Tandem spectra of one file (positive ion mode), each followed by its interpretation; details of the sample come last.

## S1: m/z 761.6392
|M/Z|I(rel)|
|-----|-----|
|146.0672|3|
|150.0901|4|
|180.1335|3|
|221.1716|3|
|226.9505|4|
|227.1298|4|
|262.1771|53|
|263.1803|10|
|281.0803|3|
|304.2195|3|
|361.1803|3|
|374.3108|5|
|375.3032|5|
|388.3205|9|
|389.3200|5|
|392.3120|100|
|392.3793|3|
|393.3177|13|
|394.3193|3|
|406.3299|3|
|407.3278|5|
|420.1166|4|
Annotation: Tentative composition C44H86N2NaO6+. A better scan would help confirm this. Estimated probability 0.70. It comes off at 7.9 min.

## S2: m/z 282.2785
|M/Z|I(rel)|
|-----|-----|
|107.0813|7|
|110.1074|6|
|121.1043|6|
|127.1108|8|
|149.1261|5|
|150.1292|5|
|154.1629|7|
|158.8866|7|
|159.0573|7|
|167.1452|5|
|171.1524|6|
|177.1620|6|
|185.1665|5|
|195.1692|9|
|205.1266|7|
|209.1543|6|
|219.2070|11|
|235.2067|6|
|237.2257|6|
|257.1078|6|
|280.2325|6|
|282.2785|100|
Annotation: Tentative composition C18H36NO+. It comes off at 7.9 min.

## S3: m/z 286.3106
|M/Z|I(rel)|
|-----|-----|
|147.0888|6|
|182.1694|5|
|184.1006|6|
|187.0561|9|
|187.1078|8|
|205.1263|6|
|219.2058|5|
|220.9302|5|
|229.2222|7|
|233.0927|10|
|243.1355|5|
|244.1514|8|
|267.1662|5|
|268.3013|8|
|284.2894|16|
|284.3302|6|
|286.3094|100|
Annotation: Mass differences fit H2O to 268.3013. Tentative composition C18H40NO+. A better scan would help confirm this. It comes off at 8.0 min.

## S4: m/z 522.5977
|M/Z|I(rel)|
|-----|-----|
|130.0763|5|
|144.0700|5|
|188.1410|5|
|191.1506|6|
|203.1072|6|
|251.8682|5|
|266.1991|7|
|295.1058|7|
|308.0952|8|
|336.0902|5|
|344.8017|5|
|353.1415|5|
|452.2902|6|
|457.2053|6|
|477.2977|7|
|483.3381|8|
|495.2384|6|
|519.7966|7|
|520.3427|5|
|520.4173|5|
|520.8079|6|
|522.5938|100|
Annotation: Tentative composition C36H76N+. A better scan would help confirm this. It comes off at 8.2 min.

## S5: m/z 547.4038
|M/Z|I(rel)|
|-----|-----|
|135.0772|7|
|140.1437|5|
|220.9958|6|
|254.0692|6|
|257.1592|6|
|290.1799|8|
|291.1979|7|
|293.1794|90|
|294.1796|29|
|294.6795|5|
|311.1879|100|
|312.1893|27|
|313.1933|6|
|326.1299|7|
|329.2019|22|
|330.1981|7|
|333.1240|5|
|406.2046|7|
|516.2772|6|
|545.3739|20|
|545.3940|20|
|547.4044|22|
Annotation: Tentative composition C33H55O6+. A better scan would help confirm this. Some main peaks are unassigned, so the spectrum may be mixed. It comes off at 8.3 min.

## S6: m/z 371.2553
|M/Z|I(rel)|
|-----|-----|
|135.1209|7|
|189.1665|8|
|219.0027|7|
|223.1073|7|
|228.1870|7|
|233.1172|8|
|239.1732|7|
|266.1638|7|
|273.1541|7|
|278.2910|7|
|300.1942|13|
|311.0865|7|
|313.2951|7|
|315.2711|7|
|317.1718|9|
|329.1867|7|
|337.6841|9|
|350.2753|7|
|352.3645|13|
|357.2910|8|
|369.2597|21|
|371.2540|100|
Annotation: Tentative composition C22H36NaO3+. Another ion of the same compound would help confirm this. It comes off at 8.3 min.

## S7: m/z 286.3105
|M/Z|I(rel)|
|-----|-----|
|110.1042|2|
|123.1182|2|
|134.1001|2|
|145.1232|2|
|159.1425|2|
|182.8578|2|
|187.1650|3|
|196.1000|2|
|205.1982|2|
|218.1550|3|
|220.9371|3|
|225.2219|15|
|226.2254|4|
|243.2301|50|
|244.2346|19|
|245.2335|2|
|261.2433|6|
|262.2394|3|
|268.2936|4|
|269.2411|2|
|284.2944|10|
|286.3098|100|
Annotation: Tentative composition C18H40NO+. A better scan would help confirm this. It comes off at 8.6 min.

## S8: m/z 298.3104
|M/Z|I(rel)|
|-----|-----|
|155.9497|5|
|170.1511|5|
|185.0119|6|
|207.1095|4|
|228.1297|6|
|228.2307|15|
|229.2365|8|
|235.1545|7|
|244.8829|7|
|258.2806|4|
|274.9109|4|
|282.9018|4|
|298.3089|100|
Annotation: Tentative composition C19H40NO+. It comes off at 8.9 min.

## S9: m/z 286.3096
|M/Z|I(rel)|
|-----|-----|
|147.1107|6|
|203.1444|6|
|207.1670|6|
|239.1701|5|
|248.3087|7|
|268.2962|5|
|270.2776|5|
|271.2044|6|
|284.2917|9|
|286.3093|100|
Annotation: Mass differences fit H2O to 268.2962. Composition C18H40NO+; not identified further. A better scan would help confirm this. It comes off at 9.1 min.

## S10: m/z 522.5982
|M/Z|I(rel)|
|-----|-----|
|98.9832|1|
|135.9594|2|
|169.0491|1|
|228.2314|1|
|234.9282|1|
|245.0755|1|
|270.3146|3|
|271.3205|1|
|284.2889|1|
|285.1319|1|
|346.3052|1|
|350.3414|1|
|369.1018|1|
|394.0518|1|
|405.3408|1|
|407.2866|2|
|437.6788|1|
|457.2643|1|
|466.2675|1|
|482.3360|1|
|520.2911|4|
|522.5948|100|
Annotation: Tentative composition C36H76N+. A better scan would help confirm this. It comes off at 9.2 min.

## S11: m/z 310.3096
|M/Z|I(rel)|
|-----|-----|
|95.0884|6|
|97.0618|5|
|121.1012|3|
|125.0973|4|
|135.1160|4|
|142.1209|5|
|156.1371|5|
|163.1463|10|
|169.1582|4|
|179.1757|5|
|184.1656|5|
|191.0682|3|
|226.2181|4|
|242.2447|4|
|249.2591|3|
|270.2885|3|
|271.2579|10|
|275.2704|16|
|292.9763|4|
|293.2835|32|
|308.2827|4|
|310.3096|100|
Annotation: Mass differences fit NH3 to 293.2835, H2O + NH3 to 275.2704, C5H8 to 242.2447. Tentative composition C20H40NO+. Estimated probability 0.57. It comes off at 9.4 min.

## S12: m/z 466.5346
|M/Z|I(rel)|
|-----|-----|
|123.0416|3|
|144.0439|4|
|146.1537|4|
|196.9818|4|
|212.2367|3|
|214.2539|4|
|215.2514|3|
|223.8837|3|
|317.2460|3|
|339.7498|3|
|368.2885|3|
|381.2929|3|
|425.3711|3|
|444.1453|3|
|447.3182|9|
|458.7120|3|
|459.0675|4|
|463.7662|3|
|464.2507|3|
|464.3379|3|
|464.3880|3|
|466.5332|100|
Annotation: Tentative composition C32H68N+. A better scan would help confirm this. It comes off at 9.5 min.

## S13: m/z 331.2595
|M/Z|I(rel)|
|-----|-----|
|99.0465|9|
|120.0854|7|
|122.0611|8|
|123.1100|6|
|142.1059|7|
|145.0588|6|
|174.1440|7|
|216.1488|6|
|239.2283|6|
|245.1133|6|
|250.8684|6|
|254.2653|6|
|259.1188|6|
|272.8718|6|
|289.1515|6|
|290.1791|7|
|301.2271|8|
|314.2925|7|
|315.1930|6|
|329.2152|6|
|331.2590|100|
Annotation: Tentative composition C20H36NaO2+. Another ion of the same compound would help confirm this. It comes off at 9.6 min.

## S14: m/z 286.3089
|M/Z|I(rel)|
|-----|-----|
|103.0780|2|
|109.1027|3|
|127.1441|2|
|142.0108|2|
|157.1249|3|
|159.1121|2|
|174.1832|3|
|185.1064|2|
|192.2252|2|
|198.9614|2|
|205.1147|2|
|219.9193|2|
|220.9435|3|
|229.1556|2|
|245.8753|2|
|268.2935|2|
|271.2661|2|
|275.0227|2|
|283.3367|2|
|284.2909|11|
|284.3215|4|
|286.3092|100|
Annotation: Composition C18H40NO+; not identified further. A better scan would help confirm this. It comes off at 9.6 min.

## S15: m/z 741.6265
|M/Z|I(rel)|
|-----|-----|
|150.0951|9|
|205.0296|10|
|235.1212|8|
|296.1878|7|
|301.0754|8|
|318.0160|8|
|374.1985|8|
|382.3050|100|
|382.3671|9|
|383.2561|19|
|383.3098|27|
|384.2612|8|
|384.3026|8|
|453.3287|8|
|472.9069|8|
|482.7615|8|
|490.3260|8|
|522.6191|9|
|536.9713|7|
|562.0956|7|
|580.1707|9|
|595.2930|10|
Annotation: Tentative composition C44H85O8+. Another ion of the same compound would help confirm this. Estimated probability 0.59. It comes off at 9.9 min.

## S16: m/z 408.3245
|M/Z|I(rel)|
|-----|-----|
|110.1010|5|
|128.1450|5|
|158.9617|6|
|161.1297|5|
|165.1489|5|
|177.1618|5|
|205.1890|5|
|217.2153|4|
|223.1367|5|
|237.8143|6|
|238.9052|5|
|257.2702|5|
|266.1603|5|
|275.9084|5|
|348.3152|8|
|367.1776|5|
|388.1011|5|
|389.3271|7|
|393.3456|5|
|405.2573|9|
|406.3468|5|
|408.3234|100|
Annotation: Tentative composition C26H43NNaO+. Another ion of the same compound would help confirm this. It comes off at 10.0 min.

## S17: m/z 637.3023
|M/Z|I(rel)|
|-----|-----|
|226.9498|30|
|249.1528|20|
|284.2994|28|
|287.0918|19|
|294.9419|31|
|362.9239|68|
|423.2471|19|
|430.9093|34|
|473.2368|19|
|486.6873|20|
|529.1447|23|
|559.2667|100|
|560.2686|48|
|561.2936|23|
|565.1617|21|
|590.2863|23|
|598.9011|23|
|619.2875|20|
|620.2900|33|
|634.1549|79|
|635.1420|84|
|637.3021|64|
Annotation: Mass differences fit H2O to 619.2875. Tentative composition C34H46NaO10+. A better scan would help confirm this. It comes off at 10.0 min.

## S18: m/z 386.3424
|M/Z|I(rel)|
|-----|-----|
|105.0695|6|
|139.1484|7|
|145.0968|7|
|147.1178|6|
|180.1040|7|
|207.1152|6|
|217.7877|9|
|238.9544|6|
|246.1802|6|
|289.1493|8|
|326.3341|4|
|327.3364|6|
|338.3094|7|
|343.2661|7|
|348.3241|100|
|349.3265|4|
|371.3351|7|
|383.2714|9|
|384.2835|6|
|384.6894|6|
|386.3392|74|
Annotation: Composition C26H44NO+; not identified further. A better scan would help confirm this. Estimated probability 0.94. It comes off at 10.0 min.

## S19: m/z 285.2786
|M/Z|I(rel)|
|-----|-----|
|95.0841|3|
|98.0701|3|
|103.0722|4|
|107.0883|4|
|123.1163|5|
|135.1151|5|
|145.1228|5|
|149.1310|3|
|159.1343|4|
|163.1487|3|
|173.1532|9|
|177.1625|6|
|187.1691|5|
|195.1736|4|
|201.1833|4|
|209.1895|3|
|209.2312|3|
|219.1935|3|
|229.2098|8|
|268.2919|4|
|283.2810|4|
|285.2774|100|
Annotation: Tentative composition C18H37O2+. It comes off at 10.1 min.

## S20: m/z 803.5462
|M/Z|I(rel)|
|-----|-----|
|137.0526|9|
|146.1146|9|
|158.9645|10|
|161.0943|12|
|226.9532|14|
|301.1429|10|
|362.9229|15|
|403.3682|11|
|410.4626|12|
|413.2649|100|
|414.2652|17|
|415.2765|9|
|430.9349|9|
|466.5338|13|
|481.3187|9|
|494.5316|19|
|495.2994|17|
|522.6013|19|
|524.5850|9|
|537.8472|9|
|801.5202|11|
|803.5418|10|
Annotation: Tentative composition C48H76NaO8+. Estimated probability 0.59. It comes off at 10.4 min.

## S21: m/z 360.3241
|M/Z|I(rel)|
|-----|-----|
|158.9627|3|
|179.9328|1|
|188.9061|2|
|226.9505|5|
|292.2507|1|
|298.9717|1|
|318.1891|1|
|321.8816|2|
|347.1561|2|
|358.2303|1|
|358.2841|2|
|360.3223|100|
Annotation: Tentative composition C22H43NNaO+. Another ion of the same compound would help confirm this. It comes off at 10.4 min.

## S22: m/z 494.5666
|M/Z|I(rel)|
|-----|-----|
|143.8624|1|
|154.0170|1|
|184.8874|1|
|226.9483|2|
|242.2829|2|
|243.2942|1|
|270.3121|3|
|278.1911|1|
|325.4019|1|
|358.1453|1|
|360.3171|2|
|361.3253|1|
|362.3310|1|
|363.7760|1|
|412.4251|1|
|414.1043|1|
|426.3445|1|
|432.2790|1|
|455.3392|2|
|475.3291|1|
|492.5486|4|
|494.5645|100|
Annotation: Tentative composition C34H72N+. It comes off at 10.5 min.

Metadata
Sample origin: Cyanobacteria
MS platform: maXis
Preparation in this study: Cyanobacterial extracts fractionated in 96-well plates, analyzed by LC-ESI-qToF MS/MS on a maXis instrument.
Method: LC-ESI-qToF MS/MS, maXis
Data set: Cyanobacteria
Repository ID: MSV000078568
